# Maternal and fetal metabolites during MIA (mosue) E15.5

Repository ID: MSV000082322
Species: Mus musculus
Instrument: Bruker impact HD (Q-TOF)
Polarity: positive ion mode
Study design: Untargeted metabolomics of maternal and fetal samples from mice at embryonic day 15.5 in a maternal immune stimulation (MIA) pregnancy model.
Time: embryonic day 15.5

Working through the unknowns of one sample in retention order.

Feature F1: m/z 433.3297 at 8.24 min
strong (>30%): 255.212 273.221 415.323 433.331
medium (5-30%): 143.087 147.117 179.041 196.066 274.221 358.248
Ion formula C27H45O4+; adduct and structure open. A better scan would help confirm this.

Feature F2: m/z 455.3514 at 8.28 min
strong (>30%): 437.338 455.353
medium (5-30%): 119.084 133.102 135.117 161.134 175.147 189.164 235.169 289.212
Ion formula C30H47O3+; adduct and structure open.

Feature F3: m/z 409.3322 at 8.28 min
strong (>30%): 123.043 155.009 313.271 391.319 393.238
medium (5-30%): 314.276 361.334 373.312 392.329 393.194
Mass differences fit 2 H2O to 373.312.

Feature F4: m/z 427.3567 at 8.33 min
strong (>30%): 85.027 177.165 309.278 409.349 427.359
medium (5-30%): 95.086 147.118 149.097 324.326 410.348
By mass alone: 95.086 C7H11+.

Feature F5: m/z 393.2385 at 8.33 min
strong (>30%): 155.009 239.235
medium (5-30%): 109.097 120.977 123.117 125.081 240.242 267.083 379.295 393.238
C19H38O6P+; most likely C19H37O6P as [M+H]+. No structure assigned. A better scan would help confirm this.
Candidates for C19H37O6P [M+H]+, with the chance of each: CPA(16:0/0:0), CCCCCCCCCCCCCCCC(=O)OCC1COP(=O)(O)O1: 27%; not listed: 73%
Annotated peaks: m/z 123.117 C9H15+; m/z 155.009 C3H8O5P+; m/z 393.238 precursor

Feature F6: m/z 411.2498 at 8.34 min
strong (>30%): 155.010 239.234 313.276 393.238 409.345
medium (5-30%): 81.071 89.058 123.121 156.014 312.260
Best ion formula, uncertain: C19H40O7P+.

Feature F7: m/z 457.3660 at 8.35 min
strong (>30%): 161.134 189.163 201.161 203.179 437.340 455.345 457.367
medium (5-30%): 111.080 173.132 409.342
Best ion formula, uncertain: C30H49O3+.

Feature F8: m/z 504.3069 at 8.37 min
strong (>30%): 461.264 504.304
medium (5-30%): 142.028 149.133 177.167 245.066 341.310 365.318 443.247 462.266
Unknown.

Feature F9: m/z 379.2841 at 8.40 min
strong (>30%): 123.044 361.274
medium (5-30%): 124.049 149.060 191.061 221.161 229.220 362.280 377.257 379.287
Mass differences fit H2O to 361.274. Ranked ion formulas (unconfirmed): C23H39O4+, score 0.94. If C23H39O4+: fragment formulas: 361.274 C23H37O3+, 149.060 C9H9O2+, 123.044 C7H7O2+.

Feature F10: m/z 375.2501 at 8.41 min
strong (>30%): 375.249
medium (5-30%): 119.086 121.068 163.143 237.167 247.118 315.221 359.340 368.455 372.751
Ion formula C21H36NaO4+; adduct and structure open. This ion alone may not settle the call.

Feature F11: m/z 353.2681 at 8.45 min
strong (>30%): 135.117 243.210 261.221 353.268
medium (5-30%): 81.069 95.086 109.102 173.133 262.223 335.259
Tentatively the lipid MG 18:3 (C21H36O4, [M+H]+).
Annotated peaks: m/z 81.069 C6H9+; m/z 95.086 C7H11+; m/z 109.102 C8H13+; m/z 135.117 C10H15+; m/z 243.210 C18H27+ (C3H10O4 lost); m/z 261.221 C18H29O+ (C3H8O3 lost); m/z 335.259 C21H35O3+ (H2O lost); m/z 353.268 precursor

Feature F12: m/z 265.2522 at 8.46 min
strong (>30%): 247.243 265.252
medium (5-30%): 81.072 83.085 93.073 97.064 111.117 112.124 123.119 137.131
Ion formula C18H33O+; adduct and structure open.

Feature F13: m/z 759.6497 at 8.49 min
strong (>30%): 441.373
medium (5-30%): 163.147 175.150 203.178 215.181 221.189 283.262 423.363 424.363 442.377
Best ion formula, uncertain: C48H87O6+.
Annotated peaks: m/z 163.147 C12H19+; m/z 221.189 C15H25O+; m/z 283.262 C18H35O2+; m/z 441.373 C30H49O2+

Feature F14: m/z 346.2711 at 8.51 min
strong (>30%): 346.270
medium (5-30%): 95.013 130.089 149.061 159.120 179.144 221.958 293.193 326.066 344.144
Ion formula C20H37NNaO2+; adduct and structure open. This ion alone may not settle the call.

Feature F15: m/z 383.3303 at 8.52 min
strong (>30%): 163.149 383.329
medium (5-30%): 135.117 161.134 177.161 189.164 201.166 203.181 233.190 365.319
Ion formula C27H43O+; adduct and structure open.

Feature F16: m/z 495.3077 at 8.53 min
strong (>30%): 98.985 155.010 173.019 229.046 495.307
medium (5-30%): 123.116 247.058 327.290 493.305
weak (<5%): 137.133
Likely the lipid LPG O-18:2 (C24H47O8P, [M+H]+).
Annotated peaks: m/z 98.985 H4O4P+; m/z 123.116 C9H15+; m/z 137.133 C10H17+; m/z 155.010 C3H8O5P+; m/z 229.046 C6H14O7P+; m/z 247.058 C6H16O8P+; m/z 327.290 C20H39O3+ (C4H9O5P lost)

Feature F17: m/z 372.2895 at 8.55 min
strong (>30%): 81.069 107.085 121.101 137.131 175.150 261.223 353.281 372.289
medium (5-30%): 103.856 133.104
Best ion formula, uncertain: C24H38NO2+. Some main peaks are unassigned, so the spectrum may be mixed.

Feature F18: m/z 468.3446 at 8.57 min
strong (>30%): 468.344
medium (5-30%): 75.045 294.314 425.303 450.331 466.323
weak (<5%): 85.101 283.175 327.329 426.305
Ion formula C23H51NO6P+; adduct and structure open. A better scan would help confirm this.

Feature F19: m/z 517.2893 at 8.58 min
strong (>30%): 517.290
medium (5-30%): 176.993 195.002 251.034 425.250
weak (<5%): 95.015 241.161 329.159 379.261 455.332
Best ion formula, uncertain: C24H47NaO8P+.

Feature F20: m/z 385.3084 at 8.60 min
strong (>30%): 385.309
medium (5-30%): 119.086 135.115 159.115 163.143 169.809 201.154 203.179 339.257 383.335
Best ion formula, uncertain: C26H41O2+. A better scan would help confirm this.

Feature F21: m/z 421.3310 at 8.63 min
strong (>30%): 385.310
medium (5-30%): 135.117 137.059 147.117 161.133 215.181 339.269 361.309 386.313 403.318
Tentatively CCOC(=O)CCC(C)C1CCC2C3CCC4CC(O)CCC4(C)C3CC(O)C12C or a related isomer (C26H44O4, [M+H]+). Likely class: Steroids and steroid derivatives.
Candidates for C26H44O4 [M+H]+, with the chance of each: CCOC(=O)CCC(C)C1CCC2C3CCC4CC(O)CCC4(C)C3CC(O)C12C: 19%; CCOC(=O)CCC(C)C1CCC2C3CC(O)C4CC(O)CCC4(C)C3CCC12C: 6%; CCOC(=O)CCC(C)C1CCC2C3C(O)CC4CC(O)CCC4(C)C3CCC12C: 5%; not listed: 70%
Annotated peaks: m/z 135.117 C10H15+; m/z 137.059 C8H9O2+; m/z 147.117 C11H15+; m/z 339.269 C24H35O+ (C2H10O3 lost); m/z 361.309 C24H41O2+ (C2H4O2 lost); m/z 385.310 C26H41O2+ (2 H2O lost)

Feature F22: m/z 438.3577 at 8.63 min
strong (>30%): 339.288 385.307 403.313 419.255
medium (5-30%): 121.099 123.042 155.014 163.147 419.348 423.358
Ion formula C26H48NO4+; adduct and structure open.

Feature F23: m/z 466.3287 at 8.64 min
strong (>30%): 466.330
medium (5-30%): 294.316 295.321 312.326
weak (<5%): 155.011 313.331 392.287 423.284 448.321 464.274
Likely the lipid LPE O-18:1 (C23H48NO6P, [M+H]+). A better scan would help confirm this.
Annotated peaks: m/z 294.316 C20H40N+ (C3H9O6P lost); m/z 312.326 C20H42NO+ (C3H7O5P lost); m/z 466.330 precursor

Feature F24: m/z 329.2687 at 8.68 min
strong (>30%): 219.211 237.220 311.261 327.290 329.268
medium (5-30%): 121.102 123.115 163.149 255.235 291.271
Tentatively the lipid MG 16:1 (C19H36O4, [M+H]+).

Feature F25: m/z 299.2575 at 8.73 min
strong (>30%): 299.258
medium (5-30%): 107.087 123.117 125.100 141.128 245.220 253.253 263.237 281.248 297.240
Ion formula C18H35O3+; adduct and structure open.

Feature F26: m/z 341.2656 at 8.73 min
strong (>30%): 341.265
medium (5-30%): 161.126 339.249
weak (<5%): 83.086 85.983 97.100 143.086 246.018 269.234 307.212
By mass alone: 83.086 C6H11+.

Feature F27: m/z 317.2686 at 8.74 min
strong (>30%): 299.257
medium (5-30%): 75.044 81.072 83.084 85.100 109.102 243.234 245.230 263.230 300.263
Likely the lipid MG 15:0 (C18H36O4, [M+H]+).
Annotated peaks: m/z 75.044 C3H7O2+; m/z 85.100 C6H13+; m/z 299.257 C18H35O3+ (H2O lost)

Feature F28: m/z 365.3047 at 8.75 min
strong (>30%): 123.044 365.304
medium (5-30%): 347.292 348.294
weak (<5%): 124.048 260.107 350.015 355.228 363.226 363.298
Best ion formula, uncertain: C23H41O3+. The call may need more than this one scan.
Annotated peaks: m/z 123.044 C7H7O2+

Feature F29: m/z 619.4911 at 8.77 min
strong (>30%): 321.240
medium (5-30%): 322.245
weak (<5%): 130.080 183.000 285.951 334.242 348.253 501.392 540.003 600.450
Best ion formula, uncertain: C36H68NaO6+.
Annotated peaks: m/z 321.240 C18H34NaO3+

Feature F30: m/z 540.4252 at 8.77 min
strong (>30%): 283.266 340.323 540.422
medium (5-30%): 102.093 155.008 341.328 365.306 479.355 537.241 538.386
Best ion formula, uncertain: C31H58NO6+.
